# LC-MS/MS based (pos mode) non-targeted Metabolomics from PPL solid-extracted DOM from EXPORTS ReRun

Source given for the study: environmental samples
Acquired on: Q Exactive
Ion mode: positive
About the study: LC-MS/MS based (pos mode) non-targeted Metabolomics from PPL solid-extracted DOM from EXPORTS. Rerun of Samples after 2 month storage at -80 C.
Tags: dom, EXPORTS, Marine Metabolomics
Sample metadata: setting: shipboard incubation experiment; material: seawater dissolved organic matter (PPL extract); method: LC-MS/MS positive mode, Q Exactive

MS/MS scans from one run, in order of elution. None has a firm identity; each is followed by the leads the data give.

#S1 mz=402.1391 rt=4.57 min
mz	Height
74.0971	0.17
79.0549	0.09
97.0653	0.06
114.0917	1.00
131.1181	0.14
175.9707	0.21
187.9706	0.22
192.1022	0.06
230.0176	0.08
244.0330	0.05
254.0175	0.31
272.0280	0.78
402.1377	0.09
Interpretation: By mass alone: 131.1181 C6H15N2O+, 114.0917 C6H12NO+, 97.0653 C6H9O+, 79.0549 C6H7+, 74.0971 C4H12N+.

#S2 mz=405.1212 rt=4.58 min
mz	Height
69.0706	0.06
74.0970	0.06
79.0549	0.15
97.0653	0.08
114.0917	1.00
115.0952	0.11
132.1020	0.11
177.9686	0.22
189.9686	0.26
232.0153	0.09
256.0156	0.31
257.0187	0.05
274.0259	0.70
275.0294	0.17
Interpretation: By mass alone: 132.1020 C6H14NO2+, 114.0917 C6H12NO+, 97.0653 C6H9O+, 79.0549 C6H7+, 74.0970 C4H12N+, 69.0706 C5H9+.

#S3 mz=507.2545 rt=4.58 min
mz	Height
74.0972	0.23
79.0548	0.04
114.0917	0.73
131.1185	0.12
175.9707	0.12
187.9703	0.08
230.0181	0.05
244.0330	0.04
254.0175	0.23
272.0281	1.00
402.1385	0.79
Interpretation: By mass alone: 131.1185 C6H15N2O+, 114.0917 C6H12NO+, 74.0972 C4H12N+.

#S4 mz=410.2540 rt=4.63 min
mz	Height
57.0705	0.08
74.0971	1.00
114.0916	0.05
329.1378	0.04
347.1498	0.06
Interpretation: By mass alone: 74.0971 C4H12N+, 57.0705 C4H9+. Candidate ion formulas, none certain: C22H36NO6+, score 0.65.

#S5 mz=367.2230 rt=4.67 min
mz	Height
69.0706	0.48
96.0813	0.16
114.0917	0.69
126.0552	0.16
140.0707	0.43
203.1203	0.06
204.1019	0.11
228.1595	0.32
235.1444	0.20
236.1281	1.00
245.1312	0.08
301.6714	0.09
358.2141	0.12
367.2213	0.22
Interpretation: Best ion formula, uncertain: C19H31N2O5+. Another ion of the same compound would help confirm this. (p = 0.79).
Peaks: 69.0706 = C5H9+; 96.0813 = C6H10N+; 114.0917 = C6H12NO+; 126.0552 = C6H8NO2+; 140.0707 = C7H10NO2+; 204.1019 = C12H14NO2+; 228.1595 = C12H22NO3+; 235.1444 = C13H19N2O2+; 236.1281 = C13H18NO3+; 367.2213 = C19H31N2O5+ precursor

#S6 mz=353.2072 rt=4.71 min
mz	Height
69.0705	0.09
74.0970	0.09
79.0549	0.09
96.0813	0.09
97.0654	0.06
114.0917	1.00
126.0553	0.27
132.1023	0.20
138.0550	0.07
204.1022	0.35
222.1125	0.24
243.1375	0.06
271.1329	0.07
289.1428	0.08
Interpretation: Candidate ion formulas, none certain: C18H29N2O5+, score 0.65. The first would be C18H28N2O5 as [M+H]+. If C18H29N2O5+: peaks explained: 271.1329 C17H19O3+, 222.1125 C12H16NO3+, 204.1022 C12H14NO2+, 138.0550 C7H8NO2+, 132.1023 C6H14NO2+, 126.0553 C6H8NO2+, 114.0917 C6H12NO+, 97.0654 C6H9O+, 96.0813 C6H10N+, 79.0549 C6H7+, 74.0970 C4H12N+, 69.0705 C5H9+.

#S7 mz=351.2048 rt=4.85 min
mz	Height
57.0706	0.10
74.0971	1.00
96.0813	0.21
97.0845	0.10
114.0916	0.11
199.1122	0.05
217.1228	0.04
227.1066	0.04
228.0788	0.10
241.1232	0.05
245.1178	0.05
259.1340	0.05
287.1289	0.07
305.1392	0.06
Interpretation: By mass alone: 114.0916 C6H12NO+, 96.0813 C6H10N+, 74.0971 C4H12N+.

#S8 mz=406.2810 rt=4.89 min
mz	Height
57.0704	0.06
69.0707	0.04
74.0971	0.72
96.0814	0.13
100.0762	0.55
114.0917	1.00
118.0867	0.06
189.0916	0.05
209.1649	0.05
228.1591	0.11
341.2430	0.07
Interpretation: By mass alone: 118.0867 C5H12NO2+, 114.0917 C6H12NO+, 100.0762 C5H10NO+, 96.0814 C6H10N+, 74.0971 C4H12N+, 57.0704 C4H9+. Candidate ion formulas, none certain: C20H40NO7+, score 0.27.
